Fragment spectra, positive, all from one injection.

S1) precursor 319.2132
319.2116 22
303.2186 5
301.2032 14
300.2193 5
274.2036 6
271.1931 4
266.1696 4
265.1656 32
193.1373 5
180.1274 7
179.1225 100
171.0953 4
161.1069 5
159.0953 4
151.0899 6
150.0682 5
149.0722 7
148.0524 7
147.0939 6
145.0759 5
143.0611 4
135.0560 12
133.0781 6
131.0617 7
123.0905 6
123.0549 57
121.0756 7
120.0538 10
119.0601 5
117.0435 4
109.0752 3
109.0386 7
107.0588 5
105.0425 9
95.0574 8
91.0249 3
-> By mass alone: 161.1069 C10H13N2+, 121.0756 C7H9N2+, 119.0601 C7H7N2+. No confident formula. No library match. RT = 5.1 min

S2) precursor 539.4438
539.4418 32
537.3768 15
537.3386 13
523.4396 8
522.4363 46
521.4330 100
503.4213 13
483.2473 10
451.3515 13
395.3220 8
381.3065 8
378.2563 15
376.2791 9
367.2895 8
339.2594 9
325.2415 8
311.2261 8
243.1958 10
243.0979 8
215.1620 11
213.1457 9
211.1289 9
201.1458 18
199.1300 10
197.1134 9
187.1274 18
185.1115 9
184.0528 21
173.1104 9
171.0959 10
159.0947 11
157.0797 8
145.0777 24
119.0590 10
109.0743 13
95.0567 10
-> Mass differences fit H2O to 521.4330, 2 H2O to 503.4213. No confident formula. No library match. RT = 5.1 min

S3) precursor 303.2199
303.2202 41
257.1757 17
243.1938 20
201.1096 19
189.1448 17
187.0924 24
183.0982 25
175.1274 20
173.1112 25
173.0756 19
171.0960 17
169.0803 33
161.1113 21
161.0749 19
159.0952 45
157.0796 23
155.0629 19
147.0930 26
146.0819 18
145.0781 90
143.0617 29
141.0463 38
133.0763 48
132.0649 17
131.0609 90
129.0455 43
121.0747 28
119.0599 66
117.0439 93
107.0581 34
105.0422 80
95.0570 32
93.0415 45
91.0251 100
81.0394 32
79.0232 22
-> By mass alone: 133.0763 C8H9N2+. No confident formula. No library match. RT = 5.1 min

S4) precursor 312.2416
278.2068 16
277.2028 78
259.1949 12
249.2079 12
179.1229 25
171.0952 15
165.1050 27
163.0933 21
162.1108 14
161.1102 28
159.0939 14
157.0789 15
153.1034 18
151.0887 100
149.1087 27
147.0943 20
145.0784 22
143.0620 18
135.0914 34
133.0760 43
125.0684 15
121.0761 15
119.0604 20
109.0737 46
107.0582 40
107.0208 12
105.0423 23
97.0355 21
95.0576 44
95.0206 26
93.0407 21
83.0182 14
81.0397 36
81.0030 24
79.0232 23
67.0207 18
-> Mass differences fit H2O + NH3 to 277.2028. By mass alone: 135.0914 C8H11N2+, 133.0760 C8H9N2+, 121.0761 C7H9N2+, 119.0604 C7H7N2+. No confident formula. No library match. RT = 5.2 min

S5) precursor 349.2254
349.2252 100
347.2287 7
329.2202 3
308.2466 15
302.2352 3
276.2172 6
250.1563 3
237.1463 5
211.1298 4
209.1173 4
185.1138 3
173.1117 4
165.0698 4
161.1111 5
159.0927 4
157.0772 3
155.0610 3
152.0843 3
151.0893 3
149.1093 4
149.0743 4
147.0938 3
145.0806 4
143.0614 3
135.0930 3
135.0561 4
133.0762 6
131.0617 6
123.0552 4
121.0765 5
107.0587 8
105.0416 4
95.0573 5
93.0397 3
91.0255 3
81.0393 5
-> By mass alone: 133.0762 C8H9N2+. No confident formula. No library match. RT = 5.2 min

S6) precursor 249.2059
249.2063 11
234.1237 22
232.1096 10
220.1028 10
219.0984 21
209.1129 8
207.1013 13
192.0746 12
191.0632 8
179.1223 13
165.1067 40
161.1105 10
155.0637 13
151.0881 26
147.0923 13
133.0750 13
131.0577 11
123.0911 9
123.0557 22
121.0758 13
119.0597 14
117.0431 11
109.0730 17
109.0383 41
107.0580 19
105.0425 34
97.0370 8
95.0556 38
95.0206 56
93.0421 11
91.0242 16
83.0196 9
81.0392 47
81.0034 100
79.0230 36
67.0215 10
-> By mass alone: 123.0911 C7H11N2+, 121.0758 C7H9N2+, 119.0597 C7H7N2+. No confident formula. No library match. RT = 5.3 min

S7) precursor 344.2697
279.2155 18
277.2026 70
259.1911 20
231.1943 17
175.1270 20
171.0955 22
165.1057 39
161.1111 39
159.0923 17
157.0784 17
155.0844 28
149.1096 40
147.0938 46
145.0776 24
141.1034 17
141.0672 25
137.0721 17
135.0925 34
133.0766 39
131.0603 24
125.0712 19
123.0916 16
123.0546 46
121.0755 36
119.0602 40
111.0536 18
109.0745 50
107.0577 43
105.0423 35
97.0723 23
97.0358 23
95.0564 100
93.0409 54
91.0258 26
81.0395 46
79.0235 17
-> By mass alone: 131.0603 C8H7N2+, 125.0712 C6H9N2O+, 123.0916 C7H11N2+, 121.0755 C7H9N2+, 119.0602 C7H7N2+. No confident formula. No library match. RT = 5.3 min

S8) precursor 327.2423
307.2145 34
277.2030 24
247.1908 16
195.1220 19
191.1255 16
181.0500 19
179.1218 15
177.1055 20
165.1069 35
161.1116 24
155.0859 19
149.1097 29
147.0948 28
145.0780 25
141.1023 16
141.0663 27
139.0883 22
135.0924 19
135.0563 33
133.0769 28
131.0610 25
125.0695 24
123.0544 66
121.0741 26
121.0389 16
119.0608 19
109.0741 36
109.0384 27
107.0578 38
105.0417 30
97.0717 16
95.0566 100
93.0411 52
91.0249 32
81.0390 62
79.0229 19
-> By mass alone: 155.0859 C12H11+, 141.1023 C7H13N2O+, 119.0608 C7H7N2+. No confident formula. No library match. RT = 5.3 min

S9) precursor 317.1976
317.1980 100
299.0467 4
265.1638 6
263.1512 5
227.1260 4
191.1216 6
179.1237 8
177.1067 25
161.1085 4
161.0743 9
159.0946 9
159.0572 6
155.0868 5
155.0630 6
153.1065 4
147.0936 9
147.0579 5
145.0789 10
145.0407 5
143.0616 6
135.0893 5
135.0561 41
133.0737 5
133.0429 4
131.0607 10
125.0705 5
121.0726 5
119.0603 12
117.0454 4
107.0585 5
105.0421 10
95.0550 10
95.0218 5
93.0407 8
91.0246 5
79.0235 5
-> By mass alone: 131.0607 C8H7N2+, 119.0603 C7H7N2+. No confident formula. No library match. RT = 5.3 min

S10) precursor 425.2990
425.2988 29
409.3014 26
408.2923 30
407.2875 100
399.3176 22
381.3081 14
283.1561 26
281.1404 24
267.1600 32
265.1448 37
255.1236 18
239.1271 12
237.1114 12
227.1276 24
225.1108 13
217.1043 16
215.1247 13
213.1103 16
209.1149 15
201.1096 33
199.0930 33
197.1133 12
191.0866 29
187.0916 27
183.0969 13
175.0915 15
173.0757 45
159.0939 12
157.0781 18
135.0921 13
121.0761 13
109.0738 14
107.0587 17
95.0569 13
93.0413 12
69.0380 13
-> Mass differences fit H2O to 407.2875, CO2 to 381.3081. By mass alone: 135.0921 C8H11N2+, 121.0761 C7H9N2+. No confident formula. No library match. RT = 5.3 min

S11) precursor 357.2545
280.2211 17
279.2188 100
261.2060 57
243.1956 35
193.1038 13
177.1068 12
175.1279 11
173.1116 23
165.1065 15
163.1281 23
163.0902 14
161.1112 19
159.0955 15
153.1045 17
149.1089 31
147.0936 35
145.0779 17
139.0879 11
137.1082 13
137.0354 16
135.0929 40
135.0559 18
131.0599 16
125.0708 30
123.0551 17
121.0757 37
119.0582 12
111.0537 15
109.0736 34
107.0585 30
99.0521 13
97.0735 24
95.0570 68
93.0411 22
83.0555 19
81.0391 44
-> Best ion formula, uncertain: C22H33N2O2+. Much of the strong signal is not assigned to this ion. RT = 5.4 min

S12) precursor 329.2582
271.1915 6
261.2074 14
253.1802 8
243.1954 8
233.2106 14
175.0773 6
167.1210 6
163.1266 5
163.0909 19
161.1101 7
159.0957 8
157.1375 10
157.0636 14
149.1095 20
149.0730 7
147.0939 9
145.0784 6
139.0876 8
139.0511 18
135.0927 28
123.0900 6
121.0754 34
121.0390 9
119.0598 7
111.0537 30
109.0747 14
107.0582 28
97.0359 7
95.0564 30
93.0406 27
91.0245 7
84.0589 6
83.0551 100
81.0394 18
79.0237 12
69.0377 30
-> Best ion formula, uncertain: C21H33N2O+. This scan alone may not settle the call. Much of the strong signal is not assigned to this ion. RT = 5.4 min

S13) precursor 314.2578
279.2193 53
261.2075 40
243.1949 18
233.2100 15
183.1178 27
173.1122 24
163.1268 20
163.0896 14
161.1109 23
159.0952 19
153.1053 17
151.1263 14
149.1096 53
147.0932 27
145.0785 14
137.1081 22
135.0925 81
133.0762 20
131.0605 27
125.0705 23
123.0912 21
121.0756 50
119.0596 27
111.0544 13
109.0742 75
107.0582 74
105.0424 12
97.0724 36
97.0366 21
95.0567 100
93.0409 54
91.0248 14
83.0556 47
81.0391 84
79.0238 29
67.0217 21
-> Mass differences fit H2O + NH3 to 279.2193. By mass alone: 137.1081 C8H13N2+, 133.0762 C8H9N2+, 131.0605 C8H7N2+, 123.0912 C7H11N2+, 121.0756 C7H9N2+, 119.0596 C7H7N2+, 111.0544 C5H7N2O+. No confident formula. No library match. RT = 5.4 min

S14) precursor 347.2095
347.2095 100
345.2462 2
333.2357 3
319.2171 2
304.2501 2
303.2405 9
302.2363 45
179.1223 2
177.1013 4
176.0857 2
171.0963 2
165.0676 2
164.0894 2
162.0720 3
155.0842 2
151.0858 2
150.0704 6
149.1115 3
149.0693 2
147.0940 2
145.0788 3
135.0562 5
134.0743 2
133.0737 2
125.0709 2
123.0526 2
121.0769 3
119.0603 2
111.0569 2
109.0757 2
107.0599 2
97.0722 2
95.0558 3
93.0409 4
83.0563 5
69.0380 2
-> By mass alone: 109.0757 C6H9N2+, 107.0599 C6H7N2+. No confident formula. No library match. RT = 5.4 min

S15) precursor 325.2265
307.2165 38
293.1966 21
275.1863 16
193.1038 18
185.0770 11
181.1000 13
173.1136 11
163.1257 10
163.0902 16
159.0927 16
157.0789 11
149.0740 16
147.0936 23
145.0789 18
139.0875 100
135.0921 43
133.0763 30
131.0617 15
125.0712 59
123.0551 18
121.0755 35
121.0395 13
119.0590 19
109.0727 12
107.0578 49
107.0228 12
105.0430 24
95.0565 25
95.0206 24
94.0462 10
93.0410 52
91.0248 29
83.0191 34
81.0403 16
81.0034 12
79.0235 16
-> By mass alone: 135.0921 C8H11N2+, 133.0763 C8H9N2+, 125.0712 C6H9N2O+, 121.0755 C7H9N2+. No confident formula. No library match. RT = 5.4 min

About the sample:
Species named by the depositors: Several mushrooms species
Instrument: impact HD
Extract: methanol
Setting: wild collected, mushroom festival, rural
Material: mushroom fruiting body tissue
Title: Mount Pisgah Mushrooms 2019 Samples
Tags: Mushrooms, Mount Pisgah
MassIVE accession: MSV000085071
